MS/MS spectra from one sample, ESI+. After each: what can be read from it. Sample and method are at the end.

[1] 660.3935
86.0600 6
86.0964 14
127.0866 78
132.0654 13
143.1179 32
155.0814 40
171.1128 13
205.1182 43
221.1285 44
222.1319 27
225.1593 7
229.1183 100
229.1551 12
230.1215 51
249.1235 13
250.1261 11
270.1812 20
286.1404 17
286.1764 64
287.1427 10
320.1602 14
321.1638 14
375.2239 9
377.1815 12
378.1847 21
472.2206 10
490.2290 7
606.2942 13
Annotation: Fragments with one fitting formula: 171.1128 C8H15N2O2+, 155.0814 C7H11N2O2+, 143.1179 C7H15N2O+, 132.0654 C5H10NO3+, 127.0866 C6H11N2O+, 86.0964 C5H12N+, 86.0600 C4H8NO+. tR 2.5 min.

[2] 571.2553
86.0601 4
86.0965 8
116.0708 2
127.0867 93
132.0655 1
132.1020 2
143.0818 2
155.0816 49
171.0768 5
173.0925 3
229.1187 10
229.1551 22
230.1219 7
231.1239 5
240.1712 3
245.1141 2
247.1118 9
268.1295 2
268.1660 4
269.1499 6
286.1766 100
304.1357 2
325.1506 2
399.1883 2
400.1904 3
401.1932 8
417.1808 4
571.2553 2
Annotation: Likely formula C24H38N6O8S ([M+H]+, ion C24H39N6O8S+). Estimated probability 0.85. tR 2.5 min.
Fragment ions: 571.2553: C24H39N6O8S+ (precursor); 286.1766: C13H24N3O4+; 268.1660: C13H22N3O3+; 231.1239: C12H15N4O+; 230.1219: C11H20NO2S+; 229.1551: C11H21N2O3+; 229.1187: C10H17N2O4+; 171.0768: C7H11N2O3+; 155.0816: C7H11N2O2+; 127.0867: C6H11N2O+; 86.0965: C5H12N+

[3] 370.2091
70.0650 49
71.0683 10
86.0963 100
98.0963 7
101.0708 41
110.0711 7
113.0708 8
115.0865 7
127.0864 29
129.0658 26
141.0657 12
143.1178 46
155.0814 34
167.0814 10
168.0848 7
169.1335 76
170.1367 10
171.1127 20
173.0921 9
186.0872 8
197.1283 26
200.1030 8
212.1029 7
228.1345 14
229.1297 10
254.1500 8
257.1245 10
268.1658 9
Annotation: Best ion formula, uncertain: C16H28N5O5+. Another ion of the same compound would help confirm this. Estimated probability 0.81. tR 2.6 min.
Fragment ions: 268.1658: C13H22N3O3+; 257.1245: C10H17N4O4+; 254.1500: C12H20N3O3+; 229.1297: C9H17N4O3+; 228.1345: C10H18N3O3+; 212.1029: C9H14N3O3+; 200.1030: C8H14N3O3+; 197.1283: C10H17N2O2+; 186.0872: C7H12N3O3+; 173.0921: C7H13N2O3+; 171.1127: C8H15N2O2+; 169.1335: C9H17N2O+; 167.0814: C8H11N2O2+; 155.0814: C7H11N2O2+; 143.1178: C7H15N2O+; 141.0657: C6H9N2O2+; 129.0658: C5H9N2O2+; 127.0864: C6H11N2O+; 115.0865: C5H11N2O+; 113.0708: C5H9N2O+; 110.0711: C5H8N3+; 101.0708: C4H9N2O+; 98.0963: C6H12N+; 86.0963: C5H12N+; 70.0650: C4H8N+

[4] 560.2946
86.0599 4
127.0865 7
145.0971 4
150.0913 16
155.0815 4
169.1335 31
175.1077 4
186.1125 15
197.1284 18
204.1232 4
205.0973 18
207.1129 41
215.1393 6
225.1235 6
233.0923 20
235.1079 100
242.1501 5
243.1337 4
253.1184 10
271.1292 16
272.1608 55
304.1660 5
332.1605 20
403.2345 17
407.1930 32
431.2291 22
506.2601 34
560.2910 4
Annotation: Fragments with one fitting formula: 169.1335 C9H17N2O+, 150.0913 C9H12NO+, 127.0865 C6H11N2O+. tR 2.6 min.

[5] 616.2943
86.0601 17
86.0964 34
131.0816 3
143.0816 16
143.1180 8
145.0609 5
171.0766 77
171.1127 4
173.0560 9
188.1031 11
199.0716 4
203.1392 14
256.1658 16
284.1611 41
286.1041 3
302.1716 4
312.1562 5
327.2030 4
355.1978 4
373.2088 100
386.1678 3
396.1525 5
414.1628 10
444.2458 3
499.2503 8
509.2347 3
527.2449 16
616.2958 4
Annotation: Likely formula C25H41N7O11 ([M+H]+, ion C25H42N7O11+). Estimated probability 0.87. tR 2.5 min.
Fragment ions: 616.2958: C25H42N7O11+ (precursor); 527.2449: C22H35N6O9+ loss of C3H7NO2; 499.2503: C21H35N6O8+; 414.1628: C16H24N5O8+; 396.1525: C16H22N5O7+; 373.2088: C16H29N4O6+; 327.2030: C15H27N4O4+; 256.1658: C12H22N3O3+; 203.1392: C9H19N2O3+; 188.1031: C7H14N3O3+; 173.0560: C6H9N2O4+; 171.0766: C7H11N2O3+; 145.0609: C5H9N2O3+; 143.1180: C7H15N2O+; 143.0816: C6H11N2O2+; 86.0964: C5H12N+; 86.0601: C4H8NO+

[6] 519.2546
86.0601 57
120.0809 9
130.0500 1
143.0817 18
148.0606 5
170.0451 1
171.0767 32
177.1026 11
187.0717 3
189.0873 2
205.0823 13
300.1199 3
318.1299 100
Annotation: Likely formula C22H36N6O7 ([M+Na]+, ion C22H36N6NaO7+). A better scan would help confirm this. Estimated probability 0.77. tR 2.5 min.
Fragment ions: 318.1299: C12H20N3O7+; 205.0823: C7H13N2O5+; 177.1026: C10H13N2O+; 171.0767: C7H11N2O3+; 148.0606: C5H10NO4+; 143.0817: C6H11N2O2+; 120.0809: C8H10N+; 86.0601: C4H8NO+

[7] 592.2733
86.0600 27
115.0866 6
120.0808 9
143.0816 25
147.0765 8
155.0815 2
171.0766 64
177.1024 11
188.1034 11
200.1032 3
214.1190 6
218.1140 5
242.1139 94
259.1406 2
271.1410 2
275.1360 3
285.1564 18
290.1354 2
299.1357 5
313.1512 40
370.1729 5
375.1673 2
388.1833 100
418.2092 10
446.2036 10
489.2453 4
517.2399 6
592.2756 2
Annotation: Likely formula C26H37N7O9 ([M+H]+, ion C26H38N7O9+). Estimated probability 0.82. tR 2.5 min.
Fragment ions: 592.2756: C26H38N7O9+ (precursor); 517.2399: C24H33N6O7+ loss of C2H5NO2; 489.2453: C23H33N6O6+; 446.2036: C21H28N5O6+; 388.1833: C15H26N5O7+; 370.1729: C15H24N5O6+; 313.1512: C13H21N4O5+; 299.1357: C12H19N4O5+; 285.1564: C12H21N4O4+; 242.1139: C10H16N3O4+; 218.1140: C8H16N3O4+; 214.1190: C9H16N3O3+; 188.1034: C7H14N3O3+; 177.1024: C10H13N2O+; 171.0766: C7H11N2O3+; 147.0765: C5H11N2O3+; 143.0816: C6H11N2O2+; 120.0808: C8H10N+; 115.0866: C5H11N2O+; 86.0600: C4H8NO+
Ranked candidates for C26H37N7O9 [M+H]+: CC(NC(=O)CNC(=O)C1CC(O)CN1C(=O)C(Cc1ccccc1)NC(=O)CN)C(=O)NC(C)C(=O)NCC(=O)O (in silico) (15%); other (85%)

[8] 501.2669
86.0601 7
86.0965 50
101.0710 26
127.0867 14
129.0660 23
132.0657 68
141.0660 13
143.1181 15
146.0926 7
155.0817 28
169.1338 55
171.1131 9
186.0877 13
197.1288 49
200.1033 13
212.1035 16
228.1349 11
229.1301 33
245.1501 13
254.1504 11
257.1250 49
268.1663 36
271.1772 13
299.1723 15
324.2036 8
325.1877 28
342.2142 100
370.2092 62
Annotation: Likely formula C21H36N6O8 ([M+H]+, ion C21H37N6O8+). Estimated probability 0.81. tR 2.5 min.
Fragment ions: 370.2092: C16H28N5O5+; 342.2142: C15H28N5O4+; 325.1877: C15H25N4O4+; 324.2036: C15H26N5O3+; 299.1723: C13H23N4O4+; 271.1772: C12H23N4O3+; 268.1663: C13H22N3O3+; 257.1250: C10H17N4O4+; 254.1504: C12H20N3O3+; 229.1301: C9H17N4O3+; 228.1349: C10H18N3O3+; 212.1035: C9H14N3O3+; 200.1033: C8H14N3O3+; 197.1288: C10H17N2O2+; 186.0877: C7H12N3O3+; 171.1131: C8H15N2O2+; 169.1338: C9H17N2O+; 155.0817: C7H11N2O2+; 146.0926: C5H12N3O2+; 143.1181: C7H15N2O+; 141.0660: C6H9N2O2+; 132.0657: C5H10NO3+; 129.0660: C5H9N2O2+; 127.0867: C6H11N2O+; 101.0710: C4H9N2O+; 86.0965: C5H12N+; 86.0601: C4H8NO+

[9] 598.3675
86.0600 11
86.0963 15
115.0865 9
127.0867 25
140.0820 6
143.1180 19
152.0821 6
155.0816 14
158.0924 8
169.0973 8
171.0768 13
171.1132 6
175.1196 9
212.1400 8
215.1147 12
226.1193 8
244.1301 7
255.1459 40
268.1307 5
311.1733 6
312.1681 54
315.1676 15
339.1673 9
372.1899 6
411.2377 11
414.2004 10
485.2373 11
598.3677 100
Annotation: Fragments with one fitting formula: 171.1132 C8H15N2O2+, 171.0768 C7H11N2O3+, 169.0973 C8H13N2O2+, 158.0924 C6H12N3O2+, 155.0816 C7H11N2O2+, 152.0821 C7H10N3O+, 143.1180 C7H15N2O+, 140.0820 C6H10N3O+, 127.0867 C6H11N2O+, 115.0865 C5H11N2O+, 86.0963 C5H12N+, 86.0600 C4H8NO+. Possible markers: 86.0963 (leucine or isoleucine immonium). tR 2.5 min.

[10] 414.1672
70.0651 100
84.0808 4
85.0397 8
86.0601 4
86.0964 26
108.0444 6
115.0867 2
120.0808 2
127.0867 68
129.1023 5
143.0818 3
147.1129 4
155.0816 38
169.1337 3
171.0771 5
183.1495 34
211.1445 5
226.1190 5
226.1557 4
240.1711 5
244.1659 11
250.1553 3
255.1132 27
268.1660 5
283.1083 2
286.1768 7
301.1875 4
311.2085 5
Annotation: Fragments with one fitting formula: 155.0816 C7H11N2O2+, 129.1023 C6H13N2O+, 127.0867 C6H11N2O+, 108.0444 C6H6NO+, 86.0964 C5H12N+, 85.0397 C3H5N2O+, 70.0651 C4H8N+. Possible markers: 86.0964 (leucine or isoleucine immonium), 70.0651 (proline immonium). Tentative formulas, best first: C21H24N3O6+ 0.38. tR 2.5 min.

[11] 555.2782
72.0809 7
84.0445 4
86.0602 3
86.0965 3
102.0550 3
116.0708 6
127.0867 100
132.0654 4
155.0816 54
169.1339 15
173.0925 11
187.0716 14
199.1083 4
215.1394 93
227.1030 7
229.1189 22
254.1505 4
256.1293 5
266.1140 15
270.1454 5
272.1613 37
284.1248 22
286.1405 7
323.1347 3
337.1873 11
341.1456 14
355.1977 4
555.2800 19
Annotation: Fragments with one fitting formula: 173.0925 C7H13N2O3+, 169.1339 C9H17N2O+, 155.0816 C7H11N2O2+, 127.0867 C6H11N2O+, 116.0708 C5H10NO2+, 72.0809 C4H10N+. Tentative formulas, best first: C24H39N6O9+ 0.10. tR 2.5 min.

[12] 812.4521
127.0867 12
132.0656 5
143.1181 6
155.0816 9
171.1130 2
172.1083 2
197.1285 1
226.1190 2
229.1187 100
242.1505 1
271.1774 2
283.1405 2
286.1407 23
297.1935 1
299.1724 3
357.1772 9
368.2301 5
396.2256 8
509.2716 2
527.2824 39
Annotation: Fragments with one fitting formula: 155.0816 C7H11N2O2+, 143.1181 C7H15N2O+, 132.0656 C5H10NO3+, 127.0867 C6H11N2O+. tR 2.5 min.

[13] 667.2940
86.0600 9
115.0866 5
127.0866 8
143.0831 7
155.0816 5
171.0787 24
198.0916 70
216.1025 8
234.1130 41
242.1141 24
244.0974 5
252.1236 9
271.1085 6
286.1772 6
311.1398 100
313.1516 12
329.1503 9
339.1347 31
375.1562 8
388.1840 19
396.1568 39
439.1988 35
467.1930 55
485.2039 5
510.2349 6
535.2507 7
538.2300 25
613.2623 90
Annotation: Mass differences fit 3 H2O to 613.2623. Fragments with one fitting formula: 155.0816 C7H11N2O2+, 127.0866 C6H11N2O+, 115.0866 C5H11N2O+, 86.0600 C4H8NO+. tR 2.5 min.

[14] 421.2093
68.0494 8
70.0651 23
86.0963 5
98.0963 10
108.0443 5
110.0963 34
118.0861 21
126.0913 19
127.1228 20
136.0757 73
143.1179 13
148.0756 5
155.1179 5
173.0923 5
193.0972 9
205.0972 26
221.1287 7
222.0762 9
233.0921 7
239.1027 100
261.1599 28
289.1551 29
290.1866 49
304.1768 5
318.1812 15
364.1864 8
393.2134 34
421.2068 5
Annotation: Mass differences fit CO to 393.2134. Fragments with one fitting formula: 155.1179 C8H15N2O+, 143.1179 C7H15N2O+, 136.0757 C8H10NO+, 127.1228 C7H15N2+, 126.0913 C7H12NO+, 118.0861 C5H12NO2+, 110.0963 C7H12N+, 98.0963 C6H12N+, 86.0963 C5H12N+, 70.0651 C4H8N+, 68.0494 C4H6N+. Possible markers: 136.0757 (tyrosine immonium), 70.0651 (proline immonium). Tentative formulas, best first: C20H29N4O6+ 0.24. tR 2.6 min.

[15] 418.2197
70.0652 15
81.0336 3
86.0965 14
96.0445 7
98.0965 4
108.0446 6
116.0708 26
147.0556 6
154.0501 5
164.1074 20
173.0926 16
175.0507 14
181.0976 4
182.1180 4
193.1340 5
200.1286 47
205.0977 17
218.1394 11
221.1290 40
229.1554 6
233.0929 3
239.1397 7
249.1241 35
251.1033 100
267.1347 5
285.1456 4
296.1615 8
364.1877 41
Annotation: Best ion formula, uncertain: C19H28N7O4+. Another ion of the same compound would help confirm this. Estimated probability 0.62. tR 2.5 min.
Fragment ions: 364.1877: C19H22N7O+ loss of 3 H2O; 285.1456: C14H17N6O+; 251.1033: C12H15N2O4+; 249.1241: C13H17N2O3+; 239.1397: C12H19N2O3+; 229.1554: C11H21N2O3+; 221.1290: C12H17N2O2+; 205.0977: C11H13N2O2+; 200.1286: C10H18NO3+; 193.1340: C11H17N2O+; 182.1180: C10H16NO2+; 181.0976: C9H13N2O2+; 175.0507: C9H7N2O2+; 173.0926: C7H13N2O3+; 164.1074: C10H14NO+; 154.0501: C7H8NO3+; 147.0556: C8H7N2O+; 116.0708: C5H10NO2+; 108.0446: C6H6NO+; 98.0965: C6H12N+; 96.0445: C5H6NO+; 86.0965: C5H12N+; 70.0652: C4H8N+

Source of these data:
Species: Burkholderia
MS platform: Orbitrap ID-X
Method: Orbitrap ID-X LC-MS/MS
Medium: 2S4G
Extract: butanol
Dataset: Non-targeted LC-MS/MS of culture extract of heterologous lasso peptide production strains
